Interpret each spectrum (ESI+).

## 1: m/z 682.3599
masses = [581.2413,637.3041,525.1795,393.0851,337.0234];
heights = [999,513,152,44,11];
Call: Tentative formulas, best first: C31H56NO15+, score 0.76. If C31H56NO15+: fragments: 637.3041 C29H49O15+, 581.2413 C25H41O15+, 525.1795 C21H33O15+, 393.0851 C11H21O15+. Precursor loses C2H7N to 637.3041. It comes off at 7.9 min.

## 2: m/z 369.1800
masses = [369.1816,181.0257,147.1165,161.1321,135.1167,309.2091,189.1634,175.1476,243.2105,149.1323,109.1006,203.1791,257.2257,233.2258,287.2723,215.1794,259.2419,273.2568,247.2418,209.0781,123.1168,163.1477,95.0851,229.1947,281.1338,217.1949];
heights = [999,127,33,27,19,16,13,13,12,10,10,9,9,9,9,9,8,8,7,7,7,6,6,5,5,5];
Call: Tentative formulas, best first: C19H30O5P+, score 0.25. Fragments with one fitting formula: 161.1321 C12H17+, 149.1323 C11H17+, 147.1165 C11H15+, 135.1167 C10H15+, 123.1168 C9H15+, 109.1006 C8H13+. It comes off at 9.7 min.

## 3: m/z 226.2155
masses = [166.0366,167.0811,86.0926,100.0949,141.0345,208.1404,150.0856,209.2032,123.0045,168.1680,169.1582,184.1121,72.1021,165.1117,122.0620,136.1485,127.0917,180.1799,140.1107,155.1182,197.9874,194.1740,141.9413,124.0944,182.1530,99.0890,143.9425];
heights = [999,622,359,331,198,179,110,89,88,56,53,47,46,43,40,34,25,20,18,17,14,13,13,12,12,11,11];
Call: Fragments with one fitting formula: 169.1582 C11H21O+. It comes off at 31.1 min.

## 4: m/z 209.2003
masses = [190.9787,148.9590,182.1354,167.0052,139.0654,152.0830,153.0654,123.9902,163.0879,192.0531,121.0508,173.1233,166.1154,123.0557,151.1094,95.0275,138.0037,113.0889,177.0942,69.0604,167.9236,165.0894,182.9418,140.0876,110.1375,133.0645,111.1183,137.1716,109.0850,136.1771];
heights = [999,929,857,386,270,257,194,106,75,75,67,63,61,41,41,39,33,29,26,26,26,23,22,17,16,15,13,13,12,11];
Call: No confident match or formula. It comes off at 30.3 min.

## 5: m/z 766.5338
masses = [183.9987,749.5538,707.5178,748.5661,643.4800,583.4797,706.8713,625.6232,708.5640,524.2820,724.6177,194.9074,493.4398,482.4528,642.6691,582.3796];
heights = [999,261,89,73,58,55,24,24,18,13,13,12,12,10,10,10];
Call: Tentative composition C43H77NO8P+. It comes off at 16.1 min.

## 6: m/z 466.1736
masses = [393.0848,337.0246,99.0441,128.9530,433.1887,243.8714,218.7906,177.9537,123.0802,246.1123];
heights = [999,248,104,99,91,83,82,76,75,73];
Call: Tentative formulas, best first: C28H24N3O4+, score 0.39. Fragments with one fitting formula: 123.0802 C8H11O+, 99.0441 C5H7O2+. It comes off at 3.0 min.

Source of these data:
Species: Homo sapiens
Instrument: LTQ Velos ETD
Preparation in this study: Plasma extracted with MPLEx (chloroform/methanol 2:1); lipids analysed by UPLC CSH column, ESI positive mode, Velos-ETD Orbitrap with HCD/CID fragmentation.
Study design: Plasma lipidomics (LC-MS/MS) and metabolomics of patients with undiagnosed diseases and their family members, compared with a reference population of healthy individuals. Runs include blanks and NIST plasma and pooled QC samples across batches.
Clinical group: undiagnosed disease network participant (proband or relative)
Material: blood plasma
Method: LC-MS/MS lipidomics, positive mode
Study: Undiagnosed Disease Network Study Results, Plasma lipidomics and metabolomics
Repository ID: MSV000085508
